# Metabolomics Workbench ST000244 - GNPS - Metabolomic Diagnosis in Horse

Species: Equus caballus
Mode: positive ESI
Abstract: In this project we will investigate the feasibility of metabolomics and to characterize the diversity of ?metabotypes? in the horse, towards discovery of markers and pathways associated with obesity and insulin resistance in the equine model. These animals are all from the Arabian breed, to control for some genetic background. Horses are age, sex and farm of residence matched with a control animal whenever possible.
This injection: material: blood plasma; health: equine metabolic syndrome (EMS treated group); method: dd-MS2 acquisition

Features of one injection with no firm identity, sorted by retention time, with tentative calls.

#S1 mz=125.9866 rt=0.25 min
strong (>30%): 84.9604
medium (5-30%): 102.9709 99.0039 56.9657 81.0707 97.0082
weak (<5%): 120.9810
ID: Likely inorganic or metal-containing ion. Estimated probability 0.80.

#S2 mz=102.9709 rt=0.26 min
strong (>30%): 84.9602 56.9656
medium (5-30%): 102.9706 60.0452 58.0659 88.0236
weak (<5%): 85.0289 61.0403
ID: Likely inorganic or metal-containing ion. Estimated probability 0.80.

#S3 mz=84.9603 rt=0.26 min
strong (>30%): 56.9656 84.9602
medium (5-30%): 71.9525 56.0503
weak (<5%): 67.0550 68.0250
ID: Precursor loses CO to 56.9656.

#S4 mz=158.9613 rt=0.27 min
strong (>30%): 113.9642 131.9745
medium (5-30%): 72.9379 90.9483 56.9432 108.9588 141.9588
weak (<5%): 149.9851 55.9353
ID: Likely inorganic or metal-containing ion. Estimated probability 0.80.

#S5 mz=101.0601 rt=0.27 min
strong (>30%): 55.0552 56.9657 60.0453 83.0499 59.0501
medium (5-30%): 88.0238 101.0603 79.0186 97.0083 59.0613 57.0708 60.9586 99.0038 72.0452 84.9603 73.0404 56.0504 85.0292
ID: C5H9O2+; most likely C5H8O2 as [M+H]+. No structure assigned. Some main peaks are unassigned, so the spectrum may be mixed.

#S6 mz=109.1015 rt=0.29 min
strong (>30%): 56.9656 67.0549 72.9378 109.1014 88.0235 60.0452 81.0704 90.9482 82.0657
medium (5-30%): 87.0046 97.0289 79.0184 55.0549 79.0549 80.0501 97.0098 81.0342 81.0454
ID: Ion formula probably C8H13+. This spectrum alone may not be enough to confirm it. Some main peaks are unassigned, so the spectrum may be mixed.

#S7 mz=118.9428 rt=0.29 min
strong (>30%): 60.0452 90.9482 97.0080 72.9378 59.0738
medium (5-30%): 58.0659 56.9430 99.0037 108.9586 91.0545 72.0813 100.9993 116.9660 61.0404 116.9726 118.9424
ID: Likely iron adduct ion: FeCH3O3+. Estimated probability 0.97.

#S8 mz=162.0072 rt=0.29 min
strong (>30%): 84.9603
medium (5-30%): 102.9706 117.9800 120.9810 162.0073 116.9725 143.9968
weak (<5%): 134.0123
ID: Likely inorganic or metal-containing ion. Estimated probability 0.80.
